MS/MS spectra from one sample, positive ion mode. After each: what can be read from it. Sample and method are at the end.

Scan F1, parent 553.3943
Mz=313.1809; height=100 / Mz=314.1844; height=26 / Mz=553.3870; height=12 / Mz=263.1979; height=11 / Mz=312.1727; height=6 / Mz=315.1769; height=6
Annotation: Tentative composition C30H58NaO5S+. This scan alone may not settle the call. It comes off at 9.1 min.
Candidates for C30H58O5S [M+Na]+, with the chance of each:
- Didodecyl 3,3'-sulphinylbispropionate, CCCCCCCCCCCCOC(=O)CC[S+]([O-])CCC(=O)OCCCCCCCCCCCC, p=24%
- something else, p=76%

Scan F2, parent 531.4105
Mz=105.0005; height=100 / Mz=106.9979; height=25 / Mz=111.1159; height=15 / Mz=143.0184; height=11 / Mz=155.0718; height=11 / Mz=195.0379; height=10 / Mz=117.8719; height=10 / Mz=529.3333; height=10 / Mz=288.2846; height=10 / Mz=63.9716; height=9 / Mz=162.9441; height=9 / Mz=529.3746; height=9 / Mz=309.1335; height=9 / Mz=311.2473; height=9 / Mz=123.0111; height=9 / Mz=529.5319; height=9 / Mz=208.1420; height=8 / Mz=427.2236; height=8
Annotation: [M+H]+ of C30H58O5S; a weak lead is Didodecyl 3,3'-sulphinylbispropionate, CCCCCCCCCCCCOC(=O)CC[S+]([O-])CCC(=O)OCCCCCCCCCCCC or something close to it. It comes off at 9.1 min.
Candidates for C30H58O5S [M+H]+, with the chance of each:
- Didodecyl 3,3'-sulphinylbispropionate, CCCCCCCCCCCCOC(=O)CC[S+]([O-])CCC(=O)OCCCCCCCCCCCC, p=68%
- something else, p=32%
Annotated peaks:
- 105.0005 C3H5O2S+
- 106.9979 C2H3O5+
- 111.1159 C8H15+
- 123.0111 C3H7O3S+

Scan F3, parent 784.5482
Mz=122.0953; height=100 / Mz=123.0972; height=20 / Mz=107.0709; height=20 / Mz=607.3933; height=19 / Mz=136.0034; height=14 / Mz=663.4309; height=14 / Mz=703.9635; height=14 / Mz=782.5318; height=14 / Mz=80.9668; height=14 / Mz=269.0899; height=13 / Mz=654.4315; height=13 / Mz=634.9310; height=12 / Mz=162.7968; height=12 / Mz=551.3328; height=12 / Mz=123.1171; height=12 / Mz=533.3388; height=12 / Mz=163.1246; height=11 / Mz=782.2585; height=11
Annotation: Tentative composition C43H79NO9P+. It comes off at 8.9 min.
Annotated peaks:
- 107.0709 C4H11O3+
- 122.0953 C8H12N+
- 123.1171 C9H15+
- 551.3328 C27H52O9P+
- 607.3933 C31H60O9P+

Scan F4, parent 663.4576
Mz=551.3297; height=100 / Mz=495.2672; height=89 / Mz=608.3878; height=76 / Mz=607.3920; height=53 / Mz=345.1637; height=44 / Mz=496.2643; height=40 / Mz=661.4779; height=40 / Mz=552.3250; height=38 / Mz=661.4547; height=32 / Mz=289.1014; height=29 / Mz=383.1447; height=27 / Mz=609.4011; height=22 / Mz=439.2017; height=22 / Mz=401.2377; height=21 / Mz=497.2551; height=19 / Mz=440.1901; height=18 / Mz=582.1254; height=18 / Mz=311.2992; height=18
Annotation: Tentative composition C42H64O4P+. It comes off at 8.9 min.

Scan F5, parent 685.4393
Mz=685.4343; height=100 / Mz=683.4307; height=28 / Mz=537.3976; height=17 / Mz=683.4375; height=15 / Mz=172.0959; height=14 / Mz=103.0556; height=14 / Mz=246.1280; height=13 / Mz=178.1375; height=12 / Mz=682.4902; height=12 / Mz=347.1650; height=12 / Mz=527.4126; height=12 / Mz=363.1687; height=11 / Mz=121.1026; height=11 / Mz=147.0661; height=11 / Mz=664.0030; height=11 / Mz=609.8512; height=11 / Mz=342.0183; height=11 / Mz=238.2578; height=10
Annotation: Composition C42H63NaO4P+; not identified further. Another ion of the same compound would help confirm this. It comes off at 8.8 min.

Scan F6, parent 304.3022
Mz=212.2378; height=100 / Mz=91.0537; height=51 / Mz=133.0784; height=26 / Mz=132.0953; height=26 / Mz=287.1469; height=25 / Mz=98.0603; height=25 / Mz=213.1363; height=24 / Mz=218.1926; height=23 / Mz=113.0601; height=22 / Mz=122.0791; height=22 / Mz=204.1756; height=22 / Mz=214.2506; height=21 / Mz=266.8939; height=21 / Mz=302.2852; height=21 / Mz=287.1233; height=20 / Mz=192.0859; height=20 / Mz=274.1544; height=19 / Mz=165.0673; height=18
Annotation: Tentative composition C21H38N+. Much of the strong signal is not assigned to this ion. It comes off at 9.1 min.

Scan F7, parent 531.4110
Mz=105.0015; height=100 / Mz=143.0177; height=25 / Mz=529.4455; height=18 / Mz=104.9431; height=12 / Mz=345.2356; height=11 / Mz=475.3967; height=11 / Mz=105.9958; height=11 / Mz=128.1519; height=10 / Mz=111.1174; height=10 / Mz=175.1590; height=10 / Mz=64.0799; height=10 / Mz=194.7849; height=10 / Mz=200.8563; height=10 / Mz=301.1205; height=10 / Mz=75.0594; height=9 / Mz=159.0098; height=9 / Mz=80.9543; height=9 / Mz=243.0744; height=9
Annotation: Tentative composition C30H59O5S+. It comes off at 9.1 min.
Candidates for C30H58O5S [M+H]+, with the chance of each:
- Didodecyl 3,3'-sulphinylbispropionate, CCCCCCCCCCCCOC(=O)CC[S+]([O-])CCC(=O)OCCCCCCCCCCCC, p=38%
- something else, p=62%
Annotated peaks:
- 105.0015 C3H5O2S+
- 111.1174 C8H15+
- 159.0098 C6H7O3S+

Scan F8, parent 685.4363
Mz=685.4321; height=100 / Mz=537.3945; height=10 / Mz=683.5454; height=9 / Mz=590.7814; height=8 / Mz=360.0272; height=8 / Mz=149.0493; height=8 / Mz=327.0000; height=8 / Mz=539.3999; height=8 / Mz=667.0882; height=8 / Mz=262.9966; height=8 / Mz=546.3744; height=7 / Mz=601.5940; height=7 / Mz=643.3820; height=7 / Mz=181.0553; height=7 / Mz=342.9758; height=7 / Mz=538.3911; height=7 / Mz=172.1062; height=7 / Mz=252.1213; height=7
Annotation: Tentative composition C42H63NaO4P+. Another ion of the same compound would help confirm this. It comes off at 8.8 min.

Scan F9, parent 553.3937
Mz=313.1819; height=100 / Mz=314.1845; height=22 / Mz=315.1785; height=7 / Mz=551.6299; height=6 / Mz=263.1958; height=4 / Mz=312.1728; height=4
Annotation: Tentative composition C30H58NaO5S+. It comes off at 9.1 min.
Candidates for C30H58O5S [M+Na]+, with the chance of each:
- Didodecyl 3,3'-sulphinylbispropionate, CCCCCCCCCCCCOC(=O)CC[S+]([O-])CCC(=O)OCCCCCCCCCCCC, p=37%
- something else, p=63%
Annotated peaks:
- 263.1958 C15H28NaO2+

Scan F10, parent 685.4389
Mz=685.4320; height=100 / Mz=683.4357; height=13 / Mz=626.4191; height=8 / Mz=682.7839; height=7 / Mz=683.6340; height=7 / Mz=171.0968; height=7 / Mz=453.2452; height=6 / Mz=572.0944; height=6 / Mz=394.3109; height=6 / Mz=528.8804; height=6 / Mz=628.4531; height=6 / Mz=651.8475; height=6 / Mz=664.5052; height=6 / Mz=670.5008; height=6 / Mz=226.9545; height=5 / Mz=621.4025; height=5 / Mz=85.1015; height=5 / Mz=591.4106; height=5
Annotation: Composition C42H63NaO4P+; not identified further. Another ion of the same compound would help confirm this. It comes off at 9.0 min.

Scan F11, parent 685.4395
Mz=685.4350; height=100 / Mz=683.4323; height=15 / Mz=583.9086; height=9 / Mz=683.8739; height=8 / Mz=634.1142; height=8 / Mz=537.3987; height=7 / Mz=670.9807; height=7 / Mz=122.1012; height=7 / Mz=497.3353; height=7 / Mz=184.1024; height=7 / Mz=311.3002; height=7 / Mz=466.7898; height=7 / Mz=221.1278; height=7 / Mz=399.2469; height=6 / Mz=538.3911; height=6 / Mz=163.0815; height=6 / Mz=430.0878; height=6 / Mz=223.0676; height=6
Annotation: Tentative composition C42H63NaO4P+. Another ion of the same compound would help confirm this. It comes off at 8.9 min.

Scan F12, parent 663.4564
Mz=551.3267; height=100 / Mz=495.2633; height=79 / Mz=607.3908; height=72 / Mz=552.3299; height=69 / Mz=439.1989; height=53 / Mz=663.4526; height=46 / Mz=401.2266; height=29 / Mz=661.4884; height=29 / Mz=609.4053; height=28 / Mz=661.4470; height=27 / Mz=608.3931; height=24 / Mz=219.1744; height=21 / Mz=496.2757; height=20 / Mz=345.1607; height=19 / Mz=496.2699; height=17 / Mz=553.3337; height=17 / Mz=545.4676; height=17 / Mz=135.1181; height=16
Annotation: Tentatively Tris(2,4-di-tert-butylphenyl)phosphate, CC(C)(C)c1ccc(OP(=O)(Oc2ccc(C(C)(C)C)cc2C(C)(C)C)Oc2ccc(C(C)(C)C)cc2C(C)(C)C)c(C(C)(C)C)c1 (C42H63O4P, [M+H]+). It comes off at 8.8 min.
Candidates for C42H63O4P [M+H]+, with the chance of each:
- Tris(2,4-di-tert-butylphenyl)phosphate, CC(C)(C)c1ccc(OP(=O)(Oc2ccc(C(C)(C)C)cc2C(C)(C)C)Oc2ccc(C(C)(C)C)cc2C(C)(C)C)c(C(C)(C)C)c1, p=52%
- tris(3,4-ditert-butylphenyl) phosphate, CC(C)(C)c1ccc(OP(=O)(Oc2ccc(C(C)(C)C)c(C(C)(C)C)c2)Oc2ccc(C(C)(C)C)c(C(C)(C)C)c2)cc1C(C)(C)C, p=3%
- something else, p=45%
Annotated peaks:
- 135.1181 C10H15+
- 219.1744 C15H23O+
- 401.2266 C24H34O3P+
- 439.1989 C26H32O4P+
- 495.2633 C30H40O4P+
- 545.4676 C39H61O+
- 551.3267 C34H48O4P+
- 607.3908 C38H56O4P+
- 609.4053 C38H58O4P+

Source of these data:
MS platform: maXis
Study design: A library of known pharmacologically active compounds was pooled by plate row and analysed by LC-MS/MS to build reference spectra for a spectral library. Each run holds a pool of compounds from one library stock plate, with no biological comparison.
Run type: standard
Dose: 10 µM
Extract: methanol
Data set: NIH Pharmacologically Active Library
